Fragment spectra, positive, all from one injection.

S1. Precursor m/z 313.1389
108.0417 ... 51
135.0528 ... 44
136.0376 ... 56 "C7H6NO2+"
150.0528 ... 95 "C8H8NO2+"
160.0396 ... 84 "C9H6NO2+"
164.1058 ... 317 "C10H14NO+"
180.1014 ... 137 "C10H14NO2+"
189.1000 ... 72 "C11H13N2O+"
190.0844 ... 53 "C11H12NO2+"
204.1009 ... 40
206.1151 ... 57 "C12H16NO2+"
208.0960 ... 761 "C11H14NO3+"
209.1002 ... 63
210.1113 ... 320 "C11H16NO3+"
220.0987 ... 77
222.0754 ... 46 "C11H12NO4+"
223.1049 ... 101 "C11H15N2O3+"
224.0906 ... 54 "C11H14NO4+"
232.0958 ... 85 "C13H14NO3+"
234.0771 ... 52
235.1080 ... 190 "C12H15N2O3+"
236.0909 ... 999 "C12H14NO4+"
237.0932 ... 136
250.1061 ... 241 "C13H16NO4+"
251.1092 ... 65
260.0913 ... 335 "C14H14NO4+"
261.0942 ... 40
278.1010 ... 280 "C14H16NO5+"
Result: Ion C14H21N2O6+, likely [M+H]+ of C14H20N2O6; structure open. Confidence 0.75. Retention time: 182 s.

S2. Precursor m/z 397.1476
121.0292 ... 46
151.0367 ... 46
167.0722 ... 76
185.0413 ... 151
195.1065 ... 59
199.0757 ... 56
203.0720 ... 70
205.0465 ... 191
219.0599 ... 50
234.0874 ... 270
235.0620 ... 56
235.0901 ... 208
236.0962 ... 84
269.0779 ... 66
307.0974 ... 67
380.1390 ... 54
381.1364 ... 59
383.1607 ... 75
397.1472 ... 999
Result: Best ion formula, uncertain: C17H26NaO9+. This spectrum alone may not be enough to confirm it. Retention time: 185 s.

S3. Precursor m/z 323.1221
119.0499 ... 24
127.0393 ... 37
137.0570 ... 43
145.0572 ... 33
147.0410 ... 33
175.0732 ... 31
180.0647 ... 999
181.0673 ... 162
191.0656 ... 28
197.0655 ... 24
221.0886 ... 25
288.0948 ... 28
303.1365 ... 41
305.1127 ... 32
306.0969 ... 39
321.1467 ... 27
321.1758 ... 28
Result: Formula: undetermined. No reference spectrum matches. Retention time: 189 s.

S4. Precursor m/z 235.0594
91.0525 ... 75 "C7H7+"
95.0469 ... 34
103.0537 ... 29
105.0693 ... 260 "C8H9+"
107.0478 ... 90 "C7H7O+"
109.0662 ... 30
115.0533 ... 254 "C9H7+"
117.0675 ... 180
121.0257 ... 35
127.0535 ... 95 "C10H7+"
131.0491 ... 115 "C9H7O+"
132.0519 ... 36
133.0636 ... 999 "C9H9O+"
134.0667 ... 84
143.0515 ... 42
145.0641 ... 446 "C10H9O+"
146.0659 ... 43
147.0463 ... 64
155.0597 ... 408
161.0579 ... 290 "C10H9O2+"
170.0600 ... 41
171.0438 ... 251 "C11H7O2+"
172.0520 ... 46
173.0601 ... 41 "C11H9O2+"
188.0651 ... 35
189.0529 ... 76 "C11H9O3+"
191.0690 ... 73 "C11H11O3+"
217.0506 ... 32
Result: Ion C12H11O5+, likely [M+H]+ of C12H10O5; structure open. Confidence 0.82. Retention time: 197 s.

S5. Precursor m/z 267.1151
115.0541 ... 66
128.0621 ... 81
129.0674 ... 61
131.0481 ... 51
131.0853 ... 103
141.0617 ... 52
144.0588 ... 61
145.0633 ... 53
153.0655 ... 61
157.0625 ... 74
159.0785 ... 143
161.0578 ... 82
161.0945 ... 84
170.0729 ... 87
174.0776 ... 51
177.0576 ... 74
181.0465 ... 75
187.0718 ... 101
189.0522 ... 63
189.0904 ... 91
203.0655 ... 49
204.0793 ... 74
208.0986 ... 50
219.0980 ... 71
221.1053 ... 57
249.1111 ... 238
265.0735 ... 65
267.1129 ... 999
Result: Fragments with one fitting formula: 131.0853 C10H11+, 115.0541 C9H7+. Formula: undetermined. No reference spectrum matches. Retention time: 201 s.

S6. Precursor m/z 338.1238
84.0432 ... 38
103.0529 ... 69 "C8H7+"
114.0550 ... 177 "C5H8NO2+"
121.0642 ... 47 "C8H9O+"
127.0399 ... 81
130.0501 ... 50 "C5H8NO3+"
136.0761 ... 43 "C8H10NO+"
137.0585 ... 38
142.0485 ... 399 "C6H8NO3+"
143.0532 ... 53
143.1050 ... 122 "C8H15O2+"
147.0447 ... 35
149.0608 ... 340
153.0552 ... 36
159.0441 ... 85 "C10H7O2+"
167.0694 ... 65 "C9H11O3+"
174.0996 ... 40
177.0544 ... 999 "C10H9O3+"
178.0552 ... 104
181.0449 ... 81
181.0851 ... 51 "C10H13O3+"
184.0583 ... 191 "C8H10NO4+"
207.0890 ... 44
209.0810 ... 479 "C11H13O4+"
210.0869 ... 77
215.0727 ... 44
219.0805 ... 39
294.1448 ... 39
Result: Best ion formula, uncertain: C16H20NO7+. Confidence 0.54. Retention time: 208 s.

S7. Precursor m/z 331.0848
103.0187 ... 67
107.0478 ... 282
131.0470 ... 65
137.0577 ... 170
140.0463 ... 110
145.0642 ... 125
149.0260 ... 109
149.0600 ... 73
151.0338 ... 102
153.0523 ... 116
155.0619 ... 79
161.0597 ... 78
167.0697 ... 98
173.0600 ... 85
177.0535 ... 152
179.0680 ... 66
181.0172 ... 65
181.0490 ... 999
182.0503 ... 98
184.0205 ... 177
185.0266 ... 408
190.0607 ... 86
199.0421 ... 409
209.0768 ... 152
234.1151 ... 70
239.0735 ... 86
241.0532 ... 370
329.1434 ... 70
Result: Neutral losses: C5H8O4 to 199.0421, C6H10O4 to 185.0266. Candidate ion formulas, none certain: C15H15N4O3S+ (96% of fragment height). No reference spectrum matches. Retention time: 212 s.

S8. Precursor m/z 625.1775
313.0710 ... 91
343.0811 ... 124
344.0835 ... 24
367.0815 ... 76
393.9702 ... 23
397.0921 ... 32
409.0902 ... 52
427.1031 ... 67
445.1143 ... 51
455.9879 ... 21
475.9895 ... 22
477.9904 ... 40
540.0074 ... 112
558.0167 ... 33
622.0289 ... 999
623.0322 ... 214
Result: Composition C28H33O16+; not identified further. Much of the strong signal is not assigned to this ion. Retention time: 215 s.

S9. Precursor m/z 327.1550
122.0598 ... 62 "C7H8NO+"
132.0428 ... 46 "C8H6NO+"
136.0382 ... 62 "C7H6NO2+"
147.0554 ... 48 "C8H7N2O+"
150.0532 ... 76 "C8H8NO2+"
160.0394 ... 69 "C9H6NO2+"
166.0493 ... 108 "C8H8NO3+"
178.1222 ... 320 "C11H16NO+"
179.1272 ... 56
194.0439 ... 52 "C9H8NO4+"
194.1170 ... 120 "C11H16NO2+"
220.1337 ... 53
222.1119 ... 734 "C12H16NO3+"
223.1167 ... 115
224.1270 ... 286 "C12H18NO3+"
234.1111 ... 54 "C13H16NO3+"
237.1221 ... 93 "C12H17N2O3+"
246.1123 ... 59 "C14H16NO3+"
249.1231 ... 160 "C13H17N2O3+"
250.1069 ... 999 "C13H16NO4+"
251.1093 ... 145
264.1225 ... 281 "C14H18NO4+"
265.1259 ... 47
267.1343 ... 52 "C13H19N2O4+"
274.1073 ... 344 "C15H16NO4+"
275.1093 ... 58
291.1336 ... 49 "C15H19N2O4+"
292.1190 ... 356
Result: Best ion formula, uncertain: C15H23N2O6+. Confidence 0.52. Retention time: 216 s.

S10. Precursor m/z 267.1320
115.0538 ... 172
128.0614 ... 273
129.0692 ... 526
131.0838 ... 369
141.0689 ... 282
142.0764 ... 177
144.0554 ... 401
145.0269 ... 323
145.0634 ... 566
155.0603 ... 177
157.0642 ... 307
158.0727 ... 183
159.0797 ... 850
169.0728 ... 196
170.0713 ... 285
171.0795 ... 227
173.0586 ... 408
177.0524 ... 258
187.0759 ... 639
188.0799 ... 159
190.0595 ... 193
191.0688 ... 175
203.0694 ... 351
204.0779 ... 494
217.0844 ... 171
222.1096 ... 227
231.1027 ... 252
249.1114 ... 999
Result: Neutral losses: CH3NO to 222.1096. Fragments with one fitting formula: 129.0692 C10H9+, 115.0538 C9H7+. Formula: undetermined. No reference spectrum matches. Retention time: 217 s.

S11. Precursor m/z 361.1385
103.0538 ... 125 "C8H7+"
107.0478 ... 133 "C7H7O+"
131.0479 ... 284 "C9H7O+"
137.0584 ... 109 "C8H9O2+"
149.0600 ... 74 "C9H9O2+"
160.0397 ... 81
163.1221 ... 143 "C10H15N2+"
182.0945 ... 78 "C13H12N+"
212.1063 ... 377 "C14H14NO+"
213.1100 ... 115
228.1017 ... 175 "C14H14NO2+"
252.1039 ... 86
256.0966 ... 999 "C15H14NO3+"
257.0988 ... 174
258.1124 ... 422 "C15H16NO3+"
259.1156 ... 106
268.0941 ... 73 "C16H14NO3+"
271.1083 ... 115 "C15H15N2O3+"
280.0939 ... 99 "C17H14NO3+"
283.1070 ... 294 "C16H15N2O3+"
284.0919 ... 982 "C16H14NO4+"
285.0943 ... 118
298.1051 ... 230 "C17H16NO4+"
301.1189 ... 132 "C16H17N2O4+"
308.0898 ... 579 "C18H14NO4+"
309.0938 ... 78
326.1012 ... 512 "C18H16NO5+"
359.1993 ... 71
Result: Ion C18H21N2O6+, likely [M+H]+ of C18H20N2O6; structure open. A better scan would help confirm this. Confidence 0.81. Retention time: 222 s.

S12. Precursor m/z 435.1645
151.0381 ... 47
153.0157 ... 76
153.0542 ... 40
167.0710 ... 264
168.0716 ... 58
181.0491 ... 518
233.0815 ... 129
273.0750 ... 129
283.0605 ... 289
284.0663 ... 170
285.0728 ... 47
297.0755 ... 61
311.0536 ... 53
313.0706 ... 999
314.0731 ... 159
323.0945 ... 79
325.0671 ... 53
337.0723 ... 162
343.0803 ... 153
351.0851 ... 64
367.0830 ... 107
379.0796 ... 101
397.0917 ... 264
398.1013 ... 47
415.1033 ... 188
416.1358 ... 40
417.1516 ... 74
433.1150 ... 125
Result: Candidate ion formulas, none certain: C23H23N4O5+ (77% of fragment height). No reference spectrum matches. Retention time: 223 s.

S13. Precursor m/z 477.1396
297.0749 ... 28
315.0859 ... 42 "C17H15O6+"
327.0860 ... 999 "C18H15O6+"
328.0898 ... 203
338.0789 ... 31
339.0860 ... 34
341.1012 ... 27
342.0729 ... 45
352.0918 ... 39
353.1034 ... 156
354.1074 ... 34
357.0964 ... 556 "C19H17O7+"
358.0993 ... 140
367.1176 ... 196 "C21H19O6+"
368.1212 ... 54
377.1033 ... 28
381.0972 ... 264 "C21H17O7+"
382.1013 ... 85
393.0973 ... 84 "C22H17O7+"
395.1145 ... 46
405.0967 ... 117 "C23H17O7+"
406.0999 ... 27
411.1070 ... 53 "C22H19O8+"
423.1076 ... 162 "C23H19O8+"
424.1097 ... 41
441.1189 ... 127 "C23H21O9+"
442.1208 ... 34
459.1283 ... 26
Result: Likely COc1cc(-c2cc(=O)c3c(O)c(C4OC(CO)C(O)C(O)C4O)c(OC)cc3o2)ccc1O or a close isomer (C23H24O11, [M+H]+). Confidence 0.82. Retention time: 236 s.

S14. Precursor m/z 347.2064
81.0722 ... 98
85.0290 ... 161 "C4H5O2+"
93.0687 ... 123 "C7H9+"
95.0854 ... 142 "C7H11+"
97.0273 ... 106 "C5H5O2+"
97.0640 ... 85 "C6H9O+"
97.1001 ... 70 "C7H13+"
107.0841 ... 170 "C8H11+"
109.0280 ... 87 "C6H5O2+"
109.0782 ... 68
109.1008 ... 491 "C8H13+"
121.1004 ... 110 "C9H13+"
127.0366 ... 91
127.1102 ... 176 "C8H15O+"
137.0576 ... 151
145.0463 ... 100
149.1315 ... 756 "C11H17+"
150.1333 ... 66
151.0394 ... 78
151.0741 ... 74 "C9H11O2+"
167.0690 ... 74 "C9H11O3+"
167.1427 ... 539 "C11H19O+"
177.0936 ... 161
179.1431 ... 75 "C12H19O+"
181.0519 ... 114
185.1547 ... 999
186.1578 ... 100
313.1037 ... 93
Result: Ion C17H31O7+, likely [M+H]+ of C17H30O7; structure open. Likely class: Fatty Acyls. Confidence 0.82. Retention time: 245 s.

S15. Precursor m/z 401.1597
107.0490 ... 141 "C7H7O+"
137.0591 ... 56 "C8H9O2+"
144.0578 ... 47
159.0776 ... 56
167.0698 ... 999 "C9H11O3+"
168.0738 ... 74
181.0496 ... 337 "C9H9O4+"
182.0503 ... 46
187.0728 ... 122 "C12H11O2+"
193.0868 ... 64
219.1013 ... 130 "C13H15O3+"
221.0831 ... 96
261.0840 ... 62
291.0992 ... 70 "C19H15O3+"
292.1052 ... 54
295.0969 ... 63 "C18H15O4+"
307.0962 ... 75 "C19H15O4+"
308.1017 ... 56
315.0860 ... 46 "C17H15O6+"
323.1224 ... 48
324.1317 ... 52
330.1035 ... 46
336.0958 ... 47
339.1232 ... 78 "C20H19O5+"
351.1248 ... 66
352.1288 ... 48
368.1203 ... 60
383.1314 ... 54
Result: Best ion formula, uncertain: C22H25O7+. Confidence 0.85. Retention time: 248 s.

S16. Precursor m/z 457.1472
89.0592 ... 28
131.0488 ... 26
151.0368 ... 27
217.0461 ... 103 "C10H10NaO4+"
231.0639 ... 53 "C13H11O4+"
232.0700 ... 999
233.0741 ... 98
234.0843 ... 79
235.0936 ... 21
250.0796 ... 46
297.0727 ... 32
327.0876 ... 177
328.0906 ... 22
338.0783 ... 53
341.0987 ... 22
353.1036 ... 84
357.0973 ... 284 "C19H17O7+"
363.1233 ... 37
365.1043 ... 35
379.1164 ... 47 "C22H19O6+"
381.0959 ... 127
392.0863 ... 26
407.1116 ... 171
408.1154 ... 51
425.1218 ... 112
426.1267 ... 27
454.2767 ... 29
457.1481 ... 74 "C22H26NaO9+ precursor"
Result: Ion C22H26NaO9+, likely [M+Na]+ of C22H26O9; structure open. This ion alone may not settle the call. Confidence 0.80. Retention time: 259 s.

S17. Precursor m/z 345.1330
135.0806 ... 63 "C9H11O+"
137.0588 ... 763 "C8H9O2+"
138.0612 ... 63
161.0592 ... 244 "C10H9O2+"
163.0739 ... 115 "C10H11O2+"
175.0762 ... 79
181.0491 ... 149 "C9H9O4+"
191.0733 ... 60
193.0649 ... 150 "C14H9O+"
203.0666 ... 76
210.0660 ... 116 "C14H10O2+•"
221.0588 ... 289
222.0648 ... 74
225.0904 ... 393 "C15H13O2+"
235.0738 ... 108 "C16H11O2+"
238.0624 ... 158 "C15H10O3+•"
239.0699 ... 96 "C15H11O3+"
239.1061 ... 66 "C16H15O2+"
249.0915 ... 64 "C17H13O2+"
252.0738 ... 68
253.0844 ... 999 "C16H13O3+"
254.0880 ... 230
267.1028 ... 320
270.0899 ... 74
285.1130 ... 999
286.1163 ... 164
295.0954 ... 120 "C18H15O4+"
327.1260 ... 157
Result: Composition C19H21O6+; not identified further. Confidence 1.00. Retention time: 262 s.

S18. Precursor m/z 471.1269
137.0597 ... 91 "C8H9O2+"
176.0456 ... 63
177.0501 ... 57 "C8H10NaO3+"
181.0453 ... 97 "C7H10NaO4+"
192.0612 ... 58
196.0738 ... 73
217.0863 ... 73 "C13H13O3+"
231.0576 ... 112
246.0505 ... 999 "C13H10O5+•"
247.0559 ... 115
248.1253 ... 114
249.1285 ... 105
288.1287 ... 68
290.1386 ... 76
469.1543 ... 59
471.1217 ... 114 "C22H24NaO10+ precursor"
Result: Ion C22H24NaO10+, likely [M+Na]+ of C22H24O10; structure open. A better scan would help confirm this. Confidence 0.85. Retention time: 266 s.
Chance of each structure for C22H24O10 [M+Na]+: COc1cc(C(=O)C(CO)Oc2c(OC)cc(C=CC(=O)O)cc2OC)cc(OC)c1O (in silico), p=0.18 | none of these, p=0.82

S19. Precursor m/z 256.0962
115.0531 ... 80 "C9H7+"
117.0696 ... 24
129.0676 ... 26
133.0572 ... 22
141.0715 ... 32
155.0843 ... 39
165.0688 ... 289 "C13H9+"
166.0714 ... 22
167.0725 ... 170 "C12H9N+•"
168.0773 ... 65
180.0803 ... 253 "C13H10N+"
181.0493 ... 33
181.0883 ... 110 "C13H11N+•"
182.0962 ... 999 "C13H12N+"
183.0987 ... 93
200.1091 ... 35
208.0735 ... 25
210.0909 ... 285 "C14H12NO+"
211.0918 ... 44
228.1013 ... 248 "C14H14NO2+"
229.1065 ... 29
Result: Tentatively O=Cc1ccc2n1C(Cc1ccccc1)C(=O)OC2 (C15H13NO3, [M+H]+). Confidence 0.63. Retention time: 267 s.
Chance of each structure for C15H13NO3 [M+H]+: O=Cc1ccc2n1C(Cc1ccccc1)C(=O)OC2, p=0.63 | O=C(O)Cc1cc2c([nH]1)C(=O)c1ccccc1CC2, p=0.04 | none of these, p=0.33

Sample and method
Source given for the study: food metagenome
Acquired on: maXis
Preparation in this study: Standard ethanol extraction; C18 reversed-phase UHPLC on a Bruker maXis Impact, positive-mode LC-MS/MS.
Material: 19 Molasses
Method: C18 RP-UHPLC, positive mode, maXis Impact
Extract: ethanol
Title: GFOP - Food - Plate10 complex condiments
Keywords: Global FoodOmics, GFOP, food, complex, condiment, metabolome
